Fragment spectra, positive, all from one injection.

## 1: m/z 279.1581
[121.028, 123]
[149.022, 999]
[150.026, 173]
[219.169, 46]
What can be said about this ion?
Ion C16H23O4+, likely [M+H]+ of C16H22O4; structure open. Elutes at 6.9 min.

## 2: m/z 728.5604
[104.108, 71] C5H14NO+
[108.090, 74]
[110.108, 88]
[125.002, 130]
[184.072, 999] C9H12O4+•
[185.073, 112]
[213.016, 65] C5H10O7P+
[269.964, 60]
[284.017, 56]
[284.812, 78]
[312.779, 57]
[337.273, 259] C21H37O3+
[338.267, 93]
[392.284, 56]
[429.100, 55]
[462.844, 61]
[477.398, 59]
[530.529, 66] C36H68NO+
Best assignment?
Tentative composition C41H79NO7P+. (p = 0.77). Elutes at 8.4 min.

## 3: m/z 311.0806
[92.050, 85] C6H6N+ from *c1ccc(N)cc1
[108.044, 388] C6H6NO+
[141.053, 65]
[154.060, 126] C6H8N3O2+ from *Nc1cc(OC)nc(OC)n1
[155.068, 61]
[156.011, 274] C6H6NO2S+ from *S(=O)(=O)c1ccc(N)cc1
[156.076, 999] C6H10N3O2+ from *Nc1cc(OC)nc(OC)n1
[157.078, 73]
[173.057, 150]
[218.023, 93] C6H8N3O4S+ from *S(=O)(=O)Nc1cc(OC)nc(OC)n1
[230.079, 68]
[245.103, 136] C12H13N4O2+ (H2O2S lost)
[311.081, 139] C12H15N4O4S+ precursor
Annotation?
Likely Sulfadimethoxine, COc1cc(NS(=O)(=O)c2ccc(N)cc2)nc(OC)n1 (C12H14N4O4S, [M+H]+). Class: Benzene and substituted derivatives. (p = 0.78). Elutes at 3.9 min.
Possible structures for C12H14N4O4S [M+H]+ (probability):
- Sulfadimethoxine, COc1cc(NS(=O)(=O)c2ccc(N)cc2)nc(OC)n1 (78%)
- sulphamoprine, COc1cc(OC)nc(NS(=O)(=O)c2ccc(N)cc2)n1 (9%)
- Sulfadoxine, COc1ncnc(NS(=O)(=O)c2ccc(N)cc2)c1OC (5%)
- none of these (8%)

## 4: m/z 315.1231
[98.976, 72]
[105.034, 356] C7H5O+
[111.045, 70] C6H7O2+
[149.059, 999] C9H9O2+
[150.067, 70]
[156.882, 63]
[171.960, 63]
[179.933, 73]
[180.000, 65]
[181.032, 70]
[215.021, 144]
[220.092, 79]
[259.101, 63]
[259.903, 73]
[261.962, 75]
[262.868, 66]
[275.070, 68]
[275.153, 86]
What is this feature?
Tentatively Diethylene glycol dibenzoate, O=C(OCCOCCOC(=O)c1ccccc1)c1ccccc1 (C18H18O5, [M+H]+). (p = 0.70). Elutes at 3.8 min.
Possible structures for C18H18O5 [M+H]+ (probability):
- Diethylene glycol dibenzoate, O=C(OCCOCCOC(=O)c1ccccc1)c1ccccc1 (70%)
- none of these (30%)

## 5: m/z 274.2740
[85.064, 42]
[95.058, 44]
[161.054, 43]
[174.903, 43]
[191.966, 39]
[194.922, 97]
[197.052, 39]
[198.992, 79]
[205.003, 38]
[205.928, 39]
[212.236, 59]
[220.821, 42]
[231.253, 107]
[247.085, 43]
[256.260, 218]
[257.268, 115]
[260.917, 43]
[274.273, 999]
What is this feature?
Tentative composition C16H36NO2+. Elutes at 5.3 min.

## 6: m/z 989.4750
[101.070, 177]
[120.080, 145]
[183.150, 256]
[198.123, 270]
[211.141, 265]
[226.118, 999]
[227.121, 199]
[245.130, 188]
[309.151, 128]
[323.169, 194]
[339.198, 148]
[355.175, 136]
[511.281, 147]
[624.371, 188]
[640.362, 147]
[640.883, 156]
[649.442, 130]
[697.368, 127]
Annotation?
Fragments with one fitting formula: 120.080 C8H10N+, 101.070 C4H9N2O+. Elutes at 5.1 min.

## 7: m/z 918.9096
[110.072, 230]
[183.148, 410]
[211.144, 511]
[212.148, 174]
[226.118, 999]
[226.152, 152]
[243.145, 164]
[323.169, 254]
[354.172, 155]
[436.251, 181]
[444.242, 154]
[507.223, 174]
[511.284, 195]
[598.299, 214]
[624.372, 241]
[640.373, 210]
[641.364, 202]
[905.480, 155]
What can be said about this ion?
Unassigned. Elutes at 5.1 min.

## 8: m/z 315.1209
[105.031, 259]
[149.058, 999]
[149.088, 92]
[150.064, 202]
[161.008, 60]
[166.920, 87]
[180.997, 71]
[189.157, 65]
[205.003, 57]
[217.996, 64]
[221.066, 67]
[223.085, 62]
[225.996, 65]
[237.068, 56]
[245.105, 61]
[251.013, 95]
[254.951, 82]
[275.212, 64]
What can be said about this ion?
Composition C18H19O5+; not identified further. This scan alone may not settle the call. Much of the strong signal is not assigned to this ion. Elutes at 1.6 min.

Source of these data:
Mass spectrometer: maXis
Study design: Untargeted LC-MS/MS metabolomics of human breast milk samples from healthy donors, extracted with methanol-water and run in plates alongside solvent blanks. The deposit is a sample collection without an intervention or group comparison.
Method: positive ESI, C18 RP-UPLC, maXis Impact, methanol blank
Run type: blank
Repository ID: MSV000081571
